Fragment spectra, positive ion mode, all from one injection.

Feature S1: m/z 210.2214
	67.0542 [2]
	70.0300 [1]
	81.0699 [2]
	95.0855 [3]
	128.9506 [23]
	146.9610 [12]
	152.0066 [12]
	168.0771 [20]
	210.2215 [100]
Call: Tentative composition C14H28N+. This ion alone may not settle the call. It comes off at 2.8 min.

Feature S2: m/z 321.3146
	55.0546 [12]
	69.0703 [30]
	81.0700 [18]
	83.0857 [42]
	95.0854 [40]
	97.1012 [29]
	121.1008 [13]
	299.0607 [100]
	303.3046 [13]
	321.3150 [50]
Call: Reads as siloxane background ion. Estimated probability 0.95. It comes off at 2.8 min.

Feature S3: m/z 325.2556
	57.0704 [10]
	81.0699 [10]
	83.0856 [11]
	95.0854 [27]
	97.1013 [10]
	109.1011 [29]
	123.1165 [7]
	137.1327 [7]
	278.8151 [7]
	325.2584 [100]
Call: Ranked ion formulas (unconfirmed): C20H37OS+ (91% of fragment height). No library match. It comes off at 2.8 min.

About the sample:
Instrument: Q Exactive
Study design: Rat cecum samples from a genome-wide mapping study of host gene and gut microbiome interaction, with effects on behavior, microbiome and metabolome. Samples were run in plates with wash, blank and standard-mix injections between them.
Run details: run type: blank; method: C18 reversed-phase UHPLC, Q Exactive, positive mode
Data set: SEED - Rat Cecum
MassIVE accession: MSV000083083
